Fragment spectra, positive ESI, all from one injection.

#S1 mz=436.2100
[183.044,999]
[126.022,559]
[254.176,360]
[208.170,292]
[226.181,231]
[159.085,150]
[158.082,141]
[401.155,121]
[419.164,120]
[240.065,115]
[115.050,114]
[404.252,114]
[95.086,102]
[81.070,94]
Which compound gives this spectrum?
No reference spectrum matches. No confident formula. Low-mass fragments fit 158.082 C7H12NO3+, 115.050 C4H7N2O2+, 95.086 C7H11+, 81.070 C6H9+. Retention 412 s.

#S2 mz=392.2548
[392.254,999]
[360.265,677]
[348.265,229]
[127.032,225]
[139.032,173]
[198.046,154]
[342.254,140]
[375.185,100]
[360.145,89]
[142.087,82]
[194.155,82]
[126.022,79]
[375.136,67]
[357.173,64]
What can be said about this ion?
Tentative composition C21H34N3O4+. The call may need more than this one scan. Retention 417 s.

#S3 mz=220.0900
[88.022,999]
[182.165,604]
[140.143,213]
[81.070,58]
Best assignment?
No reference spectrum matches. No confident formula. Low-mass fragments fit 81.070 C6H9+. Retention 420 s.

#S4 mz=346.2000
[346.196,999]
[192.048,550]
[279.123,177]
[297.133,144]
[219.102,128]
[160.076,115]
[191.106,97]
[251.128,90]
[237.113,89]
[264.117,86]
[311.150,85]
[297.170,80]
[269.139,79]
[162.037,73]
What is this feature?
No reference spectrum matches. No confident formula. Retention 424 s.

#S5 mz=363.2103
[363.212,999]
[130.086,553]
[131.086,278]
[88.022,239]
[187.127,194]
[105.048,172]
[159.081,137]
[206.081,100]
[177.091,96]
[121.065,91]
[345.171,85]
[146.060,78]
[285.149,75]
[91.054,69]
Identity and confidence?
Tentative composition C20H31N2O2S+. A better scan would help confirm this. Retention 425 s.
Peaks: 363.212 C20H31N2O2S+ precursor | 187.127 C9H19N2S+ | 177.091 C11H13O2+ | 159.081 C11H11O+ | 146.060 C9H8NO+ | 131.086 C10H11+ | 130.086 C6H12NO2+ | 121.065 C8H9O+ | 105.048 C3H9N2S+ | 91.054 C7H7+ | 88.022 C3H6NS+

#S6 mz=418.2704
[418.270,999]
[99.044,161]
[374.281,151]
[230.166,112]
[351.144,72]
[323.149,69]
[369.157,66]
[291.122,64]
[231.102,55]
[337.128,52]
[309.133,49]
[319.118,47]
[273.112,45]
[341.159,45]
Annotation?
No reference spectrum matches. Tentative formulas, best first: C23H36N3O4+, score 0.11. Neutral losses: CO2 to 374.281. Low-mass fragments fit 99.044 C5H7O2+. Retention 435 s.

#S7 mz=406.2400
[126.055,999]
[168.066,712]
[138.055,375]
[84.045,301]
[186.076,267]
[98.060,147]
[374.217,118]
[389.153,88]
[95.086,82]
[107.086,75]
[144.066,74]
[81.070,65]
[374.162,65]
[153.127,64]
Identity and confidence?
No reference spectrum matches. Tentative formulas, best first: C23H36NO3S+, score 0.09. Low-mass fragments fit 168.066 C8H10NO3+, 153.127 C10H17O+, 144.066 C6H10NO3+, 138.055 C7H8NO2+, 126.055 C6H8NO2+, 107.086 C8H11+, 98.060 C5H8NO+, 95.086 C7H11+, 84.045 C4H6NO+, 81.070 C6H9+. Commonly read as 84.045 (glutamate or glutamine fragment), though other structures fit. Retention 438 s.

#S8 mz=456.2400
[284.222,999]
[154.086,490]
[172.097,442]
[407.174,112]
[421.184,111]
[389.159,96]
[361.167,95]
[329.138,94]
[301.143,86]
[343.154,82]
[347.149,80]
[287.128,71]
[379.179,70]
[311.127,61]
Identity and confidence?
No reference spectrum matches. Tentative formulas, best first: C26H34NO6+, score 0.17. Low-mass fragments fit 172.097 C8H14NO3+, 154.086 C8H12NO2+. Retention 449 s.

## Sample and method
Source given for the study: environmental samples
Instrument: Q Exactive
Preparation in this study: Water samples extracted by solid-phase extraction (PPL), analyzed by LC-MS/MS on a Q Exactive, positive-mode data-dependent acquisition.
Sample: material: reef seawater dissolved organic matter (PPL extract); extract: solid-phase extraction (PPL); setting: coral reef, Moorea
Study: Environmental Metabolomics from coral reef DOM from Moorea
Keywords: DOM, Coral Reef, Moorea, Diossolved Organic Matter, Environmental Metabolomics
